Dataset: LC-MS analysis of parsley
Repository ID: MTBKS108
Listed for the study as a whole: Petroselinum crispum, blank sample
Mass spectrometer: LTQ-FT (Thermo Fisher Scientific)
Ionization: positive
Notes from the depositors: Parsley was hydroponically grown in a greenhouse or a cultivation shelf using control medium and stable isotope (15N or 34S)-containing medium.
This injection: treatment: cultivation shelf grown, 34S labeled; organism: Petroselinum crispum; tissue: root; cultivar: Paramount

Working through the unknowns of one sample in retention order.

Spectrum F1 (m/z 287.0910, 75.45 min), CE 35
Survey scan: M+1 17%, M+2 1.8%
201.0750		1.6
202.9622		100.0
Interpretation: Best ion formula, uncertain: C16H15O5+. This scan alone may not settle the call. Much of the strong signal is not assigned to this ion.

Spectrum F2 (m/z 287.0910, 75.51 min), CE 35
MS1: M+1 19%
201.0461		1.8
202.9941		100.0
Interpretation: Best ion formula, uncertain: C16H15O5+. This scan alone may not settle the call. Much of the strong signal is not assigned to this ion.

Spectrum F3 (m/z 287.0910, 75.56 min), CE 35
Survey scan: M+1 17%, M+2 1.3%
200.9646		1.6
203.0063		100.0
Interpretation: Best ion formula, uncertain: C16H15O5+. This scan alone may not settle the call. Much of the strong signal is not assigned to this ion.

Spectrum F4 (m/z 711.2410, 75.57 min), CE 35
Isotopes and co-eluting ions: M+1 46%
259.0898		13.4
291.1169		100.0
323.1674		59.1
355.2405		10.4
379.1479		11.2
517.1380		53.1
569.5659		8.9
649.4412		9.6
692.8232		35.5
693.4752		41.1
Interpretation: Ranked ion formulas (unconfirmed): C26H44N2NaO19+ (score 0.11, explains 51%).

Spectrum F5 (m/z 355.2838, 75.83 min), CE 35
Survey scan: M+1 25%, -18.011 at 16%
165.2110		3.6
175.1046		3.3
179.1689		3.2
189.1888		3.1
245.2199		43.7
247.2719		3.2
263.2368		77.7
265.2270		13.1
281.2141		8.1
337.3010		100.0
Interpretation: Best ion formula, uncertain: C21H39O4+. This scan alone may not settle the call. Much of the strong signal is not assigned to this ion.

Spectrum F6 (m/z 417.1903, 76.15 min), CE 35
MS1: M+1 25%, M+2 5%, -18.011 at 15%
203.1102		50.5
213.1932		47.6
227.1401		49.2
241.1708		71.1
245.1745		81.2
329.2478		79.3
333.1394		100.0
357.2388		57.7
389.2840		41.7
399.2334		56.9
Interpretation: Unassigned.

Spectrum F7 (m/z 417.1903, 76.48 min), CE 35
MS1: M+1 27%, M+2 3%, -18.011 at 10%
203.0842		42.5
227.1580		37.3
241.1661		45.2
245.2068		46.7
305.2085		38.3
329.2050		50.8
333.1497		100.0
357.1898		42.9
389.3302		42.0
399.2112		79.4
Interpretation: Unassigned.

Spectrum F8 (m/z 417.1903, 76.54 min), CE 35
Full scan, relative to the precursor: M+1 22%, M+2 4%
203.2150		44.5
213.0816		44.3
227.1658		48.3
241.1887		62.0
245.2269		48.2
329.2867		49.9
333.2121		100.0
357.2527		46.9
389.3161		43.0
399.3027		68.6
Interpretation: No confident match or formula.

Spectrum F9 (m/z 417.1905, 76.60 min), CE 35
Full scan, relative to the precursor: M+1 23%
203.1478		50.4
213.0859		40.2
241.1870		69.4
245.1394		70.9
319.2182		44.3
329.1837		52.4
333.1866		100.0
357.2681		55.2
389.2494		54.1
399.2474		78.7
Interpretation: Best ion formula, uncertain: C23H29O7+. Much of the strong signal is not assigned to this ion.

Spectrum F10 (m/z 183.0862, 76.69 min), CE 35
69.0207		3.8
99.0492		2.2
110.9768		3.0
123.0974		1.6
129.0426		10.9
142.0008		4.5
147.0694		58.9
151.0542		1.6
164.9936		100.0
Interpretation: Best ion formula, uncertain: C6H15O6+. Much of the strong signal is not assigned to this ion.

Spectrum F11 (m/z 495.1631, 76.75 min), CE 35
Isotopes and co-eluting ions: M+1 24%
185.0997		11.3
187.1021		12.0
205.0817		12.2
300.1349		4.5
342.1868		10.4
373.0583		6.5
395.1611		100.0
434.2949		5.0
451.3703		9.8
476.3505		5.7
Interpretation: Unknown.

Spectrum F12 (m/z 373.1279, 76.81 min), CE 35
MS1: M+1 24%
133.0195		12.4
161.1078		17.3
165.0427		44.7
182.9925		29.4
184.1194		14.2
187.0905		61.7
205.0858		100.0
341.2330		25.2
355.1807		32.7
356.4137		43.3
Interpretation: Best ion formula, uncertain: C20H21O7+. Much of the strong signal is not assigned to this ion.

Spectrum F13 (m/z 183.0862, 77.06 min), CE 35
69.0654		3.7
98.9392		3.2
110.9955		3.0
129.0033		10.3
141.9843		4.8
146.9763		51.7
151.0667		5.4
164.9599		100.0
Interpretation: Best ion formula, uncertain: C6H15O6+. Much of the strong signal is not assigned to this ion.

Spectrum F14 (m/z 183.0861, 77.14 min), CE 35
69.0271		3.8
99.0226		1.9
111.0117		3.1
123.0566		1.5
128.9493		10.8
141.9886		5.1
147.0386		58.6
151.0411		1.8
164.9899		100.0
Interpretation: Best ion formula, uncertain: C6H15O6+. This scan alone may not settle the call. Much of the strong signal is not assigned to this ion.

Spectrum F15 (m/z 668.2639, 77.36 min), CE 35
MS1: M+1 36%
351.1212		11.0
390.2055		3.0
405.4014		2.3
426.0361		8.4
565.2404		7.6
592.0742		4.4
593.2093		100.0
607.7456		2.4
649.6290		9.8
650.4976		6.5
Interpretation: Unknown.
